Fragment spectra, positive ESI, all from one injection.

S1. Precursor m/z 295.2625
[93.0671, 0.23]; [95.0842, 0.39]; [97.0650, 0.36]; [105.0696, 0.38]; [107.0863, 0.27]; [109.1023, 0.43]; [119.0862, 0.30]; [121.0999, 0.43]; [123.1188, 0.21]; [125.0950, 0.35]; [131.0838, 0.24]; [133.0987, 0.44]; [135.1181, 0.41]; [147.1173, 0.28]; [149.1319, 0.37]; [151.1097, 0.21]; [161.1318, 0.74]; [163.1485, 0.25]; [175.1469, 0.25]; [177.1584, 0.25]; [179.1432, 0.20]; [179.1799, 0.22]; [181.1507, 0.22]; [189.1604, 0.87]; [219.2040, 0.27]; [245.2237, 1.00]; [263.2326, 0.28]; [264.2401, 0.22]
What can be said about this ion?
Composition C19H35O2+; not identified further. Much of the strong signal is not assigned to this ion. Eluted at 10.4 min.

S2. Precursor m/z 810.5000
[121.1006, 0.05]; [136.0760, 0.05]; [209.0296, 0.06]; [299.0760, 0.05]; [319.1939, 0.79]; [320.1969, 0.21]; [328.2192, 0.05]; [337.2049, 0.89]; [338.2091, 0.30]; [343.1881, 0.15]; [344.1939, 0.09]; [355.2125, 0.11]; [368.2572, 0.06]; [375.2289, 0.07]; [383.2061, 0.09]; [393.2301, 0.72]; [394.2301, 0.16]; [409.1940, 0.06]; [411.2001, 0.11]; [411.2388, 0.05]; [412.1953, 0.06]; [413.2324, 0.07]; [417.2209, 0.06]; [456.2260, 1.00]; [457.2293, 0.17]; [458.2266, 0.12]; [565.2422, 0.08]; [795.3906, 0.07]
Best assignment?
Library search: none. No confident formula. Fragments with one fitting formula: 136.0760 C8H10NO+, 121.1006 C9H13+. Eluted at 10.2 min.

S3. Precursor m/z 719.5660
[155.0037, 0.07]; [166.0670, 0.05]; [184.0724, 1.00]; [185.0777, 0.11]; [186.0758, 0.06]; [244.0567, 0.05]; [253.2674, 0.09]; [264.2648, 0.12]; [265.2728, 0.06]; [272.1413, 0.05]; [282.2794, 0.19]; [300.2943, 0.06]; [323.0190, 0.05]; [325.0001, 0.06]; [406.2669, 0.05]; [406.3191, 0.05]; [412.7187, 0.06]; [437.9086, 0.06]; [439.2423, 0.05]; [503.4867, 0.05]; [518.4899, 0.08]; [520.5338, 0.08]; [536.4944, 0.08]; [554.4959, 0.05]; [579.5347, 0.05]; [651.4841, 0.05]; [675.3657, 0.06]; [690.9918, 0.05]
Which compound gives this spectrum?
Tentatively the lipid SM 34:0;O4 (C39H81N2O8P, [M+H-H2O]+). Eluted at 12.9 min.
Fragment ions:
  518.4899 C34H64NO2+
  282.2794 C18H36NO+
  244.0567 C6H15NO7P+
  184.0724 C5H15NO4P+

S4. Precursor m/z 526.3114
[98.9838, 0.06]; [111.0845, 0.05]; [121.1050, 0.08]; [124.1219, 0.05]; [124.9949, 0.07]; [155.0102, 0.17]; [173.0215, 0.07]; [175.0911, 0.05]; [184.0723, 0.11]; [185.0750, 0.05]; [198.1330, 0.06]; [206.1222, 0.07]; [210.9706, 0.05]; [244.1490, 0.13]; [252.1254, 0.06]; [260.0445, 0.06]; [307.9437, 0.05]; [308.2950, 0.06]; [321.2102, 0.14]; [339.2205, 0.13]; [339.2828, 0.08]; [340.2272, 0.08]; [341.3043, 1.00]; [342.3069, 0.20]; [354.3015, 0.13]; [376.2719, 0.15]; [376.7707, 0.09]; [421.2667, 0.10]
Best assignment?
Likely the lipid LPS 18:0 (C24H48NO9P, [M+H]+). Eluted at 10.8 min.
Fragment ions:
  354.3015 C21H40NO3+
  341.3043 C21H41O3+
  308.2950 C20H38NO+
  184.0723 C5H15NO4P+
  173.0215 C3H10O6P+
  155.0102 C3H8O5P+
  98.9838 H4O4P+

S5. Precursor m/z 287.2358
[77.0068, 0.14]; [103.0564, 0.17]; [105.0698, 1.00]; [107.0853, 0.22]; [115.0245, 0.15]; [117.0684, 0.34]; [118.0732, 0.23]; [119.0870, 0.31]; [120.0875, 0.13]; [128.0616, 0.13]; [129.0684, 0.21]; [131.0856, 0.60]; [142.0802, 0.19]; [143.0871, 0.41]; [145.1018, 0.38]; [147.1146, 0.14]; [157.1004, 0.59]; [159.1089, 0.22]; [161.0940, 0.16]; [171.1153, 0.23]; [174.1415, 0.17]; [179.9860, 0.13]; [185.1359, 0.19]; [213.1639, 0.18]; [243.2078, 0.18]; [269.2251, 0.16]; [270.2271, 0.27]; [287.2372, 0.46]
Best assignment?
Composition C20H31O+; not identified further. Eluted at 10.9 min.

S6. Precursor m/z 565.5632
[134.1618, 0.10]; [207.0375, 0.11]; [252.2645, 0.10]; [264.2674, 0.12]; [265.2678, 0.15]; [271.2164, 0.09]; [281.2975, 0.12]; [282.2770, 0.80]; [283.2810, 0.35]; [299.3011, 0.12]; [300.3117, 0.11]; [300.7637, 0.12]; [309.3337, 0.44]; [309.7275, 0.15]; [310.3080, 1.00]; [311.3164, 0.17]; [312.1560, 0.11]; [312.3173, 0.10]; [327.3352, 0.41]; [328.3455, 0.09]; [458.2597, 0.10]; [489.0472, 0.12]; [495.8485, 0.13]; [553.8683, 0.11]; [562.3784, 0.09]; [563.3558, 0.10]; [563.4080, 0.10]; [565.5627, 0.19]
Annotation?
Tentative composition C36H73N2O2+. Eluted at 14.5 min.
Fragment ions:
  565.5627 C36H73N2O2+ precursor
  327.3352 C20H43N2O+
  310.3080 C20H40NO+
  282.2770 C18H36NO+
  264.2674 C18H34N+
Candidates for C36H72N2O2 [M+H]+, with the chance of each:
  N-[2-(hexadecanoylamino)ethyl]octadecanamide, CCCCCCCCCCCCCCCCCC(=O)NCCNC(=O)CCCCCCCCCCCCCCC (23%)
  N-[4-(hexadecanoylamino)butyl]hexadecanamide, CCCCCCCCCCCCCCCC(=O)NCCCCNC(=O)CCCCCCCCCCCCCCC (13%)
  other (64%)

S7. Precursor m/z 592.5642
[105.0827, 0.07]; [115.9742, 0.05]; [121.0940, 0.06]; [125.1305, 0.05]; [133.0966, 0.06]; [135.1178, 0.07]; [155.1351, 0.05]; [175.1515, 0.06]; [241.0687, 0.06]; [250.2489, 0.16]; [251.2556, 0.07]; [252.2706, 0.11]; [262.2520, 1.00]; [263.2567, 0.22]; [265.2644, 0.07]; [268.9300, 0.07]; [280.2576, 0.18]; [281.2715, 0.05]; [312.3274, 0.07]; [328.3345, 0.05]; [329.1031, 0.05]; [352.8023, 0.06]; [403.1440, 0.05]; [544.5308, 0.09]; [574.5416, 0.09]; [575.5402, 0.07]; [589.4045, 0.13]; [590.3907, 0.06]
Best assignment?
Likely the lipid Cer 38:2;O2 (C38H73NO3, [M+H]+). Eluted at 14.2 min.
Fragment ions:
  575.5402 C38H71O3+
  262.2520 C18H32N+

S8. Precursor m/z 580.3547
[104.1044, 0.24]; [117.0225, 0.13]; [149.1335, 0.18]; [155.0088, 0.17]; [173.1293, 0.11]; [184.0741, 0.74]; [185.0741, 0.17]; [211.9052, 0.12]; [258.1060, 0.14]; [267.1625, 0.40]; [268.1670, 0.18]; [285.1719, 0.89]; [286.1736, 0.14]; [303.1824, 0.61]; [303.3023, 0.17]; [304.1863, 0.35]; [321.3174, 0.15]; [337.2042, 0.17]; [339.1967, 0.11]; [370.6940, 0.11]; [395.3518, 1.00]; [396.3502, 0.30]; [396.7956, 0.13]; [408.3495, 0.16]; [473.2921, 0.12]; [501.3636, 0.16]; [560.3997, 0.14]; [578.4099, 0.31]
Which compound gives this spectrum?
Tentatively the lipid LPS 22:1 (C28H54NO9P, [M+H]+). This scan alone may not settle the call. Eluted at 10.3 min.
Fragment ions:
  395.3518 C25H47O3+
  303.3023 C22H39+
  303.1824 C18H25NO3+•
  285.1719 C18H23NO2+•
  267.1625 C18H21NO+•
  184.0741 C12H10NO+

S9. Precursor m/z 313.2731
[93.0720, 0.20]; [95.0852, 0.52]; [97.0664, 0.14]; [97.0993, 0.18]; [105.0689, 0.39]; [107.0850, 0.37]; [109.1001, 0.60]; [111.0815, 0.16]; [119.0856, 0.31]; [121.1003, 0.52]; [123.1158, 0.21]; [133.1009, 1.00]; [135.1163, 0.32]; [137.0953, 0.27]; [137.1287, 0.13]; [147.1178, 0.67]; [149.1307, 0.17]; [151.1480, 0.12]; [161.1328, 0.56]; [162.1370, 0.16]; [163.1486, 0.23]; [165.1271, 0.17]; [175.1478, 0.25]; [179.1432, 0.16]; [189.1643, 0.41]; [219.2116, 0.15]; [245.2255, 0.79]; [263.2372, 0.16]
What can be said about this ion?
Tentatively the lipid FA 18:1;O methyl ester (C19H36O3, [M+H]+). Eluted at 10.4 min.
Fragment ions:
  263.2372 C18H31O+
  245.2255 C18H29+
  165.1271 C11H17O+
  163.1486 C12H19+
  161.1328 C12H17+
  151.1480 C11H19+
  137.0953 C9H13O+
  135.1163 C10H15+
  133.1009 C10H13+
  123.1158 C9H15+
  121.1003 C9H13+
  119.0856 C9H11+
  109.1001 C8H13+
  107.0850 C8H11+
  105.0689 C8H9+
  95.0852 C7H11+

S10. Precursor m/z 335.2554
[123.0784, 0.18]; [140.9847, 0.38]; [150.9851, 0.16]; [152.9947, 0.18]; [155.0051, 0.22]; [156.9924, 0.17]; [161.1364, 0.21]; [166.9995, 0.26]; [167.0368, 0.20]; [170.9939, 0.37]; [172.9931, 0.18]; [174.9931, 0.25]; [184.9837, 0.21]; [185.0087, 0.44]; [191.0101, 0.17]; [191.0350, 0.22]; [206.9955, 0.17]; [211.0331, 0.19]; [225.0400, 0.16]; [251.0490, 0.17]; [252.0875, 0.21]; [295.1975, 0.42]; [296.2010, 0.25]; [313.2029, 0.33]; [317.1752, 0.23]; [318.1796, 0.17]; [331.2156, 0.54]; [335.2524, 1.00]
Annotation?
Composition C19H36NaO3+; not identified further. Another ion of the same compound would help confirm this. Much of the strong signal is not assigned to this ion. Eluted at 10.4 min.

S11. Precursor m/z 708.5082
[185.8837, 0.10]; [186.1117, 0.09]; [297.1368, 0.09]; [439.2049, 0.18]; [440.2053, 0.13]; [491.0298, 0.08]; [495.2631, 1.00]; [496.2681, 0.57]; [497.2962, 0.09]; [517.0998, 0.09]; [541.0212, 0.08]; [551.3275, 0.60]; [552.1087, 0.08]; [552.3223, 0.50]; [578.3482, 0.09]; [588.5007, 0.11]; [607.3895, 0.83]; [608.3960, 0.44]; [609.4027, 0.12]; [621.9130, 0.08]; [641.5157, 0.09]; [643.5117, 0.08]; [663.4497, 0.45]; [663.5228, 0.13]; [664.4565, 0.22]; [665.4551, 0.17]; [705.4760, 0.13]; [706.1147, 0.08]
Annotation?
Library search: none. Tentative formulas, best first: C37H76NO7P2+, score 0.23. Losses from the precursor: C2H7N to 663.4497. Eluted at 14.8 min.

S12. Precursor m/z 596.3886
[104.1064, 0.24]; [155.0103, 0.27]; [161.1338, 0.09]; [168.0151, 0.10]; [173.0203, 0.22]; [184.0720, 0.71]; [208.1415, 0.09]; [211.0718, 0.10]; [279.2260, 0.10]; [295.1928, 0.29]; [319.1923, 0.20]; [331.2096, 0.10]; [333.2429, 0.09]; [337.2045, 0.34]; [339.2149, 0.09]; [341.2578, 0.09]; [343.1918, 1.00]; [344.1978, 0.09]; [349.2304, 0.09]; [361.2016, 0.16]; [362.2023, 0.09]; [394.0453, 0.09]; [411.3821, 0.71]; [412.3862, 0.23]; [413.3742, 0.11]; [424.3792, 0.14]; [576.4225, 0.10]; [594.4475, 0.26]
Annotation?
Tentative composition C29H59NO9P+. Eluted at 11.4 min.
Fragment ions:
  424.3792 C26H50NO3+
  411.3821 C26H51O3+
  331.2096 C17H31O6+
  319.1923 C22H25NO+•
  295.1928 C20H25NO+•
  211.0718 C7H16O5P+
  184.0720 C5H15NO4P+
  173.0203 C3H10O6P+
  155.0103 C3H8O5P+
  104.1064 C5H14NO+

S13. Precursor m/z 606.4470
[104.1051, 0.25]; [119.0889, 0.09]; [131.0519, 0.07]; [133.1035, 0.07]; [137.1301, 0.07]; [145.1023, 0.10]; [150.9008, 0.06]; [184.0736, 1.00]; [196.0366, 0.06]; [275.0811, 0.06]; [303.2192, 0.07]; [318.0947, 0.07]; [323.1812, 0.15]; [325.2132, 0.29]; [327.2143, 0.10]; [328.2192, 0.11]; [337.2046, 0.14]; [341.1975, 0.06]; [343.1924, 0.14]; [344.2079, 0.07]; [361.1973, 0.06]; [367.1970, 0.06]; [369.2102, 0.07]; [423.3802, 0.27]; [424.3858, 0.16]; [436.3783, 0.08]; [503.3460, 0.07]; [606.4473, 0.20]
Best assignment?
Ion C32H65NO7P+, likely [M+H]+ of C32H64NO7P; structure open. Eluted at 11.1 min.
Fragment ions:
  606.4473 C32H65NO7P+ precursor
  503.3460 C27H52O6P+
  436.3783 C27H50NO3+
  423.3802 C27H51O3+
  196.0366 C5H11NO5P+
  184.0736 C5H15NO4P+

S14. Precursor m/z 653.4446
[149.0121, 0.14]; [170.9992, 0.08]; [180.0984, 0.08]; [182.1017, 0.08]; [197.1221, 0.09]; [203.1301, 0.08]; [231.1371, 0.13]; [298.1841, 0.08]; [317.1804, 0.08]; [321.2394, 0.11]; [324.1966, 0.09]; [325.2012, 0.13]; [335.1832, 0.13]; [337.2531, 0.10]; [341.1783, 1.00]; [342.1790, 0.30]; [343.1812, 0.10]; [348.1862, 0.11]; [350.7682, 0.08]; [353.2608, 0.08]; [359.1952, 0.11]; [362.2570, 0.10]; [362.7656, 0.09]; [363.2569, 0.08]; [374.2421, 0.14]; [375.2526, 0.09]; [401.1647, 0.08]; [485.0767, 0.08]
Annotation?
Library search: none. No confident formula. Eluted at 10.5 min.

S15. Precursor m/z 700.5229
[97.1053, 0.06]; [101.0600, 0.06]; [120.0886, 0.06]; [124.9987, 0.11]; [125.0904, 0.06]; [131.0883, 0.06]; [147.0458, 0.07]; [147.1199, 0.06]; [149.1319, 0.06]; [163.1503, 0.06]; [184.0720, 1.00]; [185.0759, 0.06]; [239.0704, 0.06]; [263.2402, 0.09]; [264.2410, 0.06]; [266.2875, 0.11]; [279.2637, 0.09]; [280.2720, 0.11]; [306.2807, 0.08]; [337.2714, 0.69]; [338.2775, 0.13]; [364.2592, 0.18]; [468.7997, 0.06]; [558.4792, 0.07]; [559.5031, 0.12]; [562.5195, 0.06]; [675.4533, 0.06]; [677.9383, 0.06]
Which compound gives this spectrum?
Tentative composition C39H75NO7P+. Likely class: Glycerophospholipids. Eluted at 13.4 min.
Fragment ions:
  562.5195 C36H68NO3+
  559.5031 C37H67O3+
  364.2592 C18H39NO4P+
  337.2714 C21H37O3+
  239.0704 C15H11O3+
  184.0720 C5H15NO4P+
  149.1319 C11H17+
  124.9987 C2H6O4P+
  101.0600 C5H9O2+

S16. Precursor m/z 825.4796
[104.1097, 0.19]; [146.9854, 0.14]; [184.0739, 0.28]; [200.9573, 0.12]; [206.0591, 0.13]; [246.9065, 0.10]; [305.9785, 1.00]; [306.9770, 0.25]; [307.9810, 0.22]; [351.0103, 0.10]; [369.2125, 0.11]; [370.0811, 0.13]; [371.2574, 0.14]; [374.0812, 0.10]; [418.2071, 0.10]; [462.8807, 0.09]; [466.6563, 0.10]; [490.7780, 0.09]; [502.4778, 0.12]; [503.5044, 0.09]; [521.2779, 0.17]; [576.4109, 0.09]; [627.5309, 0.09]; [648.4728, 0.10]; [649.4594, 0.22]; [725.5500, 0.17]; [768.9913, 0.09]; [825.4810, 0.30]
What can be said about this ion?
Tentative composition C46H75KO8P+. Another ion of the same compound would help confirm this. Eluted at 12.6 min.

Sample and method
Species: Mus musculus
Mass spectrometer: maXis
Preparation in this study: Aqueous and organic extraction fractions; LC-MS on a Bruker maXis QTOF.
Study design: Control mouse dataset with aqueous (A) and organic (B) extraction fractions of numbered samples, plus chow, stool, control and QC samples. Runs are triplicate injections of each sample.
Run details: extract: aqueous
Study: Mouse dataset
Tags: Mouse
Accession: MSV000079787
